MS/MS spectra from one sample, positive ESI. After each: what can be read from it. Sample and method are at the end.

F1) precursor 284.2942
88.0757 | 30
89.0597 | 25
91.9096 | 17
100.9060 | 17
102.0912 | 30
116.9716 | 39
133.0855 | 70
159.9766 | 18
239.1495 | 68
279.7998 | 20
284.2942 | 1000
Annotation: Ion formula probably C18H38NO+. Possibly formed in the source. tR 700 s.

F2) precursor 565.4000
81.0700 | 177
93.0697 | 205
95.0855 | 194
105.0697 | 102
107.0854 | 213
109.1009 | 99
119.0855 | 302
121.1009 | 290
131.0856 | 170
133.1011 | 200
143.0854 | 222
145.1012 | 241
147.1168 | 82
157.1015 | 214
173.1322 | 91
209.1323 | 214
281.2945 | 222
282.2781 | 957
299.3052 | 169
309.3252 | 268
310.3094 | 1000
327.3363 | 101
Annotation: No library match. Candidate ion formulas, none certain: C35H53N2O4+ 0.41. By mass alone: 173.1322 C13H17+, 157.1015 C12H13+, 147.1168 C11H15+, 145.1012 C11H13+, 143.0854 C11H11+, 133.1011 C10H13+, 131.0856 C10H11+, 121.1009 C9H13+, 119.0855 C9H11+, 109.1009 C8H13+, 107.0854 C8H11+, 105.0697 C8H9+, 95.0855 C7H11+, 93.0697 C7H9+, 81.0700 C6H9+. tR 701 s.

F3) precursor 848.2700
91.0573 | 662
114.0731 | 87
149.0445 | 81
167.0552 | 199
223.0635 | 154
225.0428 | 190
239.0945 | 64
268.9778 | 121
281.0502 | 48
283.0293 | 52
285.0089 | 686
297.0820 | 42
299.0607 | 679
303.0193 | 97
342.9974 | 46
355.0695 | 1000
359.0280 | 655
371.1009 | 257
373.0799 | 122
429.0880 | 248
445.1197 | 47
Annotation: Likely siloxane background ion. (p = 0.95). tR 705 s.

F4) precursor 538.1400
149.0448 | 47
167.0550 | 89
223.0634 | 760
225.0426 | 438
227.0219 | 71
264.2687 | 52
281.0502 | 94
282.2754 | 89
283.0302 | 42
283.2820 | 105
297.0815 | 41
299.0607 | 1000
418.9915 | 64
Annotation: Likely siloxane background ion. (p = 0.95). tR 707 s.

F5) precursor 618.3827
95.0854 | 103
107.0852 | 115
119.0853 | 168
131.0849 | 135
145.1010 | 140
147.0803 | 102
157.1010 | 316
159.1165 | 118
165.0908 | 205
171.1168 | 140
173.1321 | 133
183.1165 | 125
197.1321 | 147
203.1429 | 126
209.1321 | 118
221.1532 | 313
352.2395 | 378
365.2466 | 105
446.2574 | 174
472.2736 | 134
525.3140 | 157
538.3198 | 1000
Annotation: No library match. No formula scored well. By mass alone: 173.1321 C13H17+, 171.1168 C13H15+, 159.1165 C12H15+, 157.1010 C12H13+, 145.1010 C11H13+, 131.0849 C10H11+, 119.0853 C9H11+, 107.0852 C8H11+, 95.0854 C7H11+. tR 708 s.

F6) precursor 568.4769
76.0395 | 176
81.0699 | 94 C6H9+
83.0856 | 205 C6H11+
85.1011 | 221 C6H13+
89.0596 | 1000
93.0699 | 184 C7H9+
95.0852 | 217 C7H11+
105.0697 | 102 C8H9+
107.0854 | 100 C8H11+
109.1012 | 94 C8H13+
119.0850 | 392 C9H11+
133.0858 | 549
133.1011 | 250 C10H13+
135.1164 | 108 C10H15+
145.1008 | 217 C11H13+
157.1009 | 221 C12H13+
159.1168 | 204 C12H15+
173.1322 | 110 C13H17+
175.1481 | 169 C13H19+
177.1119 | 176
185.1326 | 111 C14H17+
282.2777 | 237 C18H36NO+
Annotation: Ion formula probably C30H66NO8+. (p = 0.68). tR 709 s.

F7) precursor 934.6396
83.0491 | 156 C5H7O+
107.0490 | 227 C7H7O+ hydroxybenzyl
149.0599 | 140 C9H9O2+
163.1114 | 424 C11H15O+
205.1219 | 73 C13H17O2+
219.1742 | 443 C15H23O+ (piece *Cc1cc(C(C)(C)C)c(O)c(C(C)(C)C)c1)
259.1687 | 74 C17H23O2+
260.1744 | 46
415.1743 | 1000 C23H27O7+
471.2372 | 742 C27H35O7+
527.2989 | 771 C31H43O7+
563.2255 | 258
581.2365 | 304 C32H37O10+
583.3608 | 107 C35H51O7+
619.2872 | 165
637.3002 | 207 C36H45O10+
675.3538 | 224
693.3630 | 62 C40H53O10+
731.4184 | 200
Annotation: [M+NH4]+ of C56H84O10, probably CC(C)(C)c1cc(CCC(=O)OCC(CO)(COC(=O)CCc2cc(C(C)(C)C)c(O)c(C(C)(C)C)c2)COC(=O)CCc2cc(C(C)(C)C)c(O)c(C(C)(C)C)c2)cc(C(C)(C)C)c1O. (p = 0.74). tR 710 s.
Candidates for C56H84O10 [M+NH4]+, with the chance of each: CC(C)(C)c1cc(CCC(=O)OCC(CO)(COC(=O)CCc2cc(C(C)(C)C)c(O)c(C(C)(C)C)c2)COC(=O)CCc2cc(C(C)(C)C)c(O)c(C(C)(C)C)c2)cc(C(C)(C)C)c1O (0.74) | other (0.26)

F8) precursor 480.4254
83.0853 | 80 C6H11+
85.1011 | 179 C6H13+
89.0596 | 1000
97.1011 | 85 C7H13+
133.0856 | 563
149.0230 | 124
151.0962 | 43 C6H15O4+
177.1120 | 118
239.1482 | 208 C10H23O6+
313.3092 | 47
463.3976 | 231 C26H55O6+
Annotation: [M+NH4]+ of C26H54O6; a weak lead is 2-[2-[2-[2-(2-hexadecoxyethoxy)ethoxy]ethoxy]ethoxy]ethanol, CCCCCCCCCCCCCCCCOCCOCCOCCOCCOCCO or something close to it. Class: Organooxygen compounds. (p = 0.69). tR 710 s.
Candidates for C26H54O6 [M+NH4]+, with the chance of each: 2-[2-[2-[2-(2-hexadecoxyethoxy)ethoxy]ethoxy]ethoxy]ethanol, CCCCCCCCCCCCCCCCOCCOCCOCCOCCOCCO (0.69) | other (0.31)
